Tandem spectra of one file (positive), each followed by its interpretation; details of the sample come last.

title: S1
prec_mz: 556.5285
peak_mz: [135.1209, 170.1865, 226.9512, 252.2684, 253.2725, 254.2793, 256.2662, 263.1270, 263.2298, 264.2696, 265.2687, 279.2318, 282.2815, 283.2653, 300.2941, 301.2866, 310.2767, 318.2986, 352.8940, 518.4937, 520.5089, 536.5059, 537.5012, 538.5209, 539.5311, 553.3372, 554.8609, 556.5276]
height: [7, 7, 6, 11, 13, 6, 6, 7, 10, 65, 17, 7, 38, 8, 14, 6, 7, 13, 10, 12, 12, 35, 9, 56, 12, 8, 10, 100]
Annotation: Composition C34H70NO4+; not identified further. This scan alone may not settle the call. Observed at 9.4 min.

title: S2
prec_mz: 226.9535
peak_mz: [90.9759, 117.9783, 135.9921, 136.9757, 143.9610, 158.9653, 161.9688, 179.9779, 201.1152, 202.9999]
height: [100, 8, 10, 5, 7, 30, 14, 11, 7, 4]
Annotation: Likely inorganic or metal-containing ion. Observed at 9.4 min.

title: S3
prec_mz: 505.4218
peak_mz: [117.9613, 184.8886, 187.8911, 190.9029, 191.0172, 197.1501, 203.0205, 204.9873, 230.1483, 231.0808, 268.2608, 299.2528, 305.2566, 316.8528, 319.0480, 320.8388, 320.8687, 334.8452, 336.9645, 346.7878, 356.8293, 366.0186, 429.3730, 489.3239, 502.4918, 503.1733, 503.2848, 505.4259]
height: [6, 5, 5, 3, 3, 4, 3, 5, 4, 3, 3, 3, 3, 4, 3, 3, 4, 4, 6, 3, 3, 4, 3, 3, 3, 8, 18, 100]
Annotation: Ion formula probably C30H58NaO4+. This ion alone may not settle the call. Observed at 9.4 min.

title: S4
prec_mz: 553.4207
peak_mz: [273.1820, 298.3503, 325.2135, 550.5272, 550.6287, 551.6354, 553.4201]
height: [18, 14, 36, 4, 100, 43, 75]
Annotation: Ion formula probably C34H58NaO4+. Some main peaks are unassigned, so the spectrum may be mixed. Observed at 9.6 min.

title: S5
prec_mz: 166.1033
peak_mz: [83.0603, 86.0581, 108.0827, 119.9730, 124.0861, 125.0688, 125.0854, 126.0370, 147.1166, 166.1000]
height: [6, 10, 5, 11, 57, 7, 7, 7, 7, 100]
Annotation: Unassigned. Observed at 9.7 min.

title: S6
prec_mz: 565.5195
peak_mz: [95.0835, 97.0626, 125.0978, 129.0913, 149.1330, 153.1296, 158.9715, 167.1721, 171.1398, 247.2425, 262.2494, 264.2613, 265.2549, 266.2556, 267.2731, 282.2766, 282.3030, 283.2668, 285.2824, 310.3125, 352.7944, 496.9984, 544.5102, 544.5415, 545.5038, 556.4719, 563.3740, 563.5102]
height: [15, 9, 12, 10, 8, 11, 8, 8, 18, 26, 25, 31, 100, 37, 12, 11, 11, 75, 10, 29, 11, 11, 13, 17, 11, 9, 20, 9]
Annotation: Composition C36H69O4+; not identified further. Some main peaks are unassigned, so the spectrum may be mixed. Observed at 9.4 min.

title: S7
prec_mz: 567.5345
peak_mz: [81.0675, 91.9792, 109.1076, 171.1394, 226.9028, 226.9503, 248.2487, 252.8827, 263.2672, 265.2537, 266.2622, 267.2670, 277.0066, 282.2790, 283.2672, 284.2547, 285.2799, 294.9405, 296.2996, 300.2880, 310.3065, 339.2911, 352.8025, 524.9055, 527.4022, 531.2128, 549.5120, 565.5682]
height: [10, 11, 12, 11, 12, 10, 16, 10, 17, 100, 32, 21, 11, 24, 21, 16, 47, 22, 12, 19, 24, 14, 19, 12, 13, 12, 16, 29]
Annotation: Ion formula probably C36H71O4+. Some main peaks are unassigned, so the spectrum may be mixed. Observed at 9.4 min.

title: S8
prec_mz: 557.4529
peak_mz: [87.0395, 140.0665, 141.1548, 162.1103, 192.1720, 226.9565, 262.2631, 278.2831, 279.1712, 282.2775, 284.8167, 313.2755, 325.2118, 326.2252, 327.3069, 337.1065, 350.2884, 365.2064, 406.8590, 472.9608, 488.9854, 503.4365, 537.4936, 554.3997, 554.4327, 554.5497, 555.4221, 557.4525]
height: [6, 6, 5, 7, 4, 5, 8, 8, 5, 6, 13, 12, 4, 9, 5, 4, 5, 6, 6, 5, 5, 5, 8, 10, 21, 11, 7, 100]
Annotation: Ion formula probably C34H62NaO4+. This ion alone may not settle the call. Observed at 9.6 min.

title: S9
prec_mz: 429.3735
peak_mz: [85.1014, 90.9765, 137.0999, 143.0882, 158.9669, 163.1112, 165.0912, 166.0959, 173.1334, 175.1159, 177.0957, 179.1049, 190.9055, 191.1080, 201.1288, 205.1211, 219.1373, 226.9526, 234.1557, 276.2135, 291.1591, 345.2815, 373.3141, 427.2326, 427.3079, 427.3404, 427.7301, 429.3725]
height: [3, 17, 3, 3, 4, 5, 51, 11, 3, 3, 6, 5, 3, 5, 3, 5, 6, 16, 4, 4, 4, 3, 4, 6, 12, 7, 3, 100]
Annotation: Composition C29H49O2+; not identified further. Observed at 9.5 min.

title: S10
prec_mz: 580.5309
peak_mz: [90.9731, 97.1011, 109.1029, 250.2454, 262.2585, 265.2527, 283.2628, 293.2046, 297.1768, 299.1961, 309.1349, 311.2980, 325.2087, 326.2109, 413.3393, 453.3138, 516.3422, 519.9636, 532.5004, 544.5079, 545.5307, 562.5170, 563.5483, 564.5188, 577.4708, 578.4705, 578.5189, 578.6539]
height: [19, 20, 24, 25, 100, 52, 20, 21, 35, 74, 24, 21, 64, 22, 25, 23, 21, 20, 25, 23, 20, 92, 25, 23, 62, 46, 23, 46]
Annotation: Ion formula probably C36H70NO4+. Some main peaks are unassigned, so the spectrum may be mixed. Observed at 9.6 min.

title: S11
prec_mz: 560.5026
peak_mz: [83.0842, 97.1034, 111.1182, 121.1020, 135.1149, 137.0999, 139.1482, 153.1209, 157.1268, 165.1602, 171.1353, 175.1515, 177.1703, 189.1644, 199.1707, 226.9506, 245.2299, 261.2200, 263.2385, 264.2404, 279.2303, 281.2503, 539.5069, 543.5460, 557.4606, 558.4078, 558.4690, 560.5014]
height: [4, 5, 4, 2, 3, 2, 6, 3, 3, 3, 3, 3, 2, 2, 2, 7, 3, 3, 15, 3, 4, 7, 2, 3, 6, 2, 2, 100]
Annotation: Ion formula probably C36H66NO3+. This scan alone may not settle the call. Observed at 9.7 min.

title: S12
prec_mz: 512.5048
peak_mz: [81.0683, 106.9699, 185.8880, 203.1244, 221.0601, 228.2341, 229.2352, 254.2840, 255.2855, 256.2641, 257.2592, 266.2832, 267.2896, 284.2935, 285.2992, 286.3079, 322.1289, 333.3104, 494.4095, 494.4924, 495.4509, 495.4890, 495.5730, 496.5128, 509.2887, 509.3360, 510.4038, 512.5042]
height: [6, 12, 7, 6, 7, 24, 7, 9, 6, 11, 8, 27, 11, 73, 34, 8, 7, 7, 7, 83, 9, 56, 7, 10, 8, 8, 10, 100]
ion: [null, null, null, null, null, null, null, "C17H36N+", null, "C16H34NO+", null, "C18H36N+", null, "C18H38NO+", null, null, null, null, null, "C32H64NO2+ (H2O lost)", null, null, null, null, null, null, null, "C32H66NO3+ (precursor)"]
Annotation: Likely formula C32H65NO3 ([M+H]+, ion C32H66NO3+). This scan alone may not settle the call. Observed at 9.4 min.

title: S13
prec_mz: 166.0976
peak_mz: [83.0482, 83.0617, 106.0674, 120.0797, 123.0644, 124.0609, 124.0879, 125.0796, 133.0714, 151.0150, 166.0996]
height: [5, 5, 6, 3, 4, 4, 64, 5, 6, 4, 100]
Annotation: Candidate ion formulas, none certain: C8H12N3O+ (44% of fragment height). Observed at 9.5 min.

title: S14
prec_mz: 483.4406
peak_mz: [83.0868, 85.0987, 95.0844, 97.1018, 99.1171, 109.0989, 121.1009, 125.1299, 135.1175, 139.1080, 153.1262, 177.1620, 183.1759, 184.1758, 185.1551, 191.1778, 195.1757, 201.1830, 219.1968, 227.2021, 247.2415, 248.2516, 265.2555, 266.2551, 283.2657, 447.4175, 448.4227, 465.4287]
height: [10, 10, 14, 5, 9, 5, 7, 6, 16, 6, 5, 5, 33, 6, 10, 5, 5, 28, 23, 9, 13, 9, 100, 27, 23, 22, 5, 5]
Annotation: Composition C30H59O4+; not identified further. This scan alone may not settle the call. Observed at 9.5 min.

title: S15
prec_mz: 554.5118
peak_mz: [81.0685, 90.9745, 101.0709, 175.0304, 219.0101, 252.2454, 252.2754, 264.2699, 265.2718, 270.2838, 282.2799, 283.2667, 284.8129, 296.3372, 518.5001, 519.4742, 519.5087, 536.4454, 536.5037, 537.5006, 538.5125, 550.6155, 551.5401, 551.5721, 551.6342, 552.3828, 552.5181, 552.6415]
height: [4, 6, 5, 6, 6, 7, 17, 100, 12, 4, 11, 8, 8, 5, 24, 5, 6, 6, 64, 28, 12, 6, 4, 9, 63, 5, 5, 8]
ion: [null, null, null, null, null, null, null, "C18H34N+", null, null, "C18H36NO+", null, null, null, null, "C34H63O3+ (H2O + NH3 lost)", null, null, "C34H66NO3+ (H2O lost)", null, null, null, null, null, null, null, null, null]
Annotation: Likely formula C34H67NO4 ([M+H]+, ion C34H68NO4+). This scan alone may not settle the call. Observed at 9.4 min.

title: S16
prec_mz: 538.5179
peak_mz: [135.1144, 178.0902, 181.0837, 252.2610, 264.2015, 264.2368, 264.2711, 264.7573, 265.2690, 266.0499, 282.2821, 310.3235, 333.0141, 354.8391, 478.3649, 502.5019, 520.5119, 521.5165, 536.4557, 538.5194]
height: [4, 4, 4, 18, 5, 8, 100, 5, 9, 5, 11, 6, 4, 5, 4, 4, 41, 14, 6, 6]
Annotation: Ion formula probably C34H68NO3+. Observed at 9.7 min.

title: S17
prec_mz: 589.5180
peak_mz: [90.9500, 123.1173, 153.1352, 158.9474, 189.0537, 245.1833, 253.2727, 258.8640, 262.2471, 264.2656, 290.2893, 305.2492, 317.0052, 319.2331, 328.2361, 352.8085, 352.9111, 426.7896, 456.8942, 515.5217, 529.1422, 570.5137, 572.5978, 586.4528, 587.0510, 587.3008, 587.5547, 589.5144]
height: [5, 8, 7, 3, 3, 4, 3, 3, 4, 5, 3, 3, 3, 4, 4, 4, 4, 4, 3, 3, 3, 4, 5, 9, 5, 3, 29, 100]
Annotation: Ion formula probably C36H70NaO4+. This scan alone may not settle the call. Observed at 9.4 min.

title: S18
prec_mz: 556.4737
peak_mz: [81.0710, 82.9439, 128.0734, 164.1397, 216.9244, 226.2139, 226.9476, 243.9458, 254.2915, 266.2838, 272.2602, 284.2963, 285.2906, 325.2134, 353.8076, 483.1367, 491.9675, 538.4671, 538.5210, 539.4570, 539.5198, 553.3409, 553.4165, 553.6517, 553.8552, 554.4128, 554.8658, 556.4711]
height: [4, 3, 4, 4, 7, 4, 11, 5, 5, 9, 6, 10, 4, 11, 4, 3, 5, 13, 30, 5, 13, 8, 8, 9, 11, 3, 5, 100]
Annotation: Ion formula probably C36H62NO3+. This scan alone may not settle the call. Observed at 9.7 min.

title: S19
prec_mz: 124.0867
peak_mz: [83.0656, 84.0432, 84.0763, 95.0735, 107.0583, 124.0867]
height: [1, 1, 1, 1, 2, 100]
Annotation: Likely formula C6H9N3 ([M+H]+, ion C6H10N3+). Observed at 9.7 min.

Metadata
Sample origin: Homo sapiens
Mass spectrometer: impact
Preparation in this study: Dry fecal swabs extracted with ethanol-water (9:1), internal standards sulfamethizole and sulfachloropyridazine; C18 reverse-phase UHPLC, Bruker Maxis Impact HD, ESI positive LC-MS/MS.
Sample metadata: material: feces; extract: ethanol-water (9:1); time: day 18; clinical group: healthy; method: C18 reverse phase, ESI positive, Maxis Impact HD
Study: Malawi Legume Study
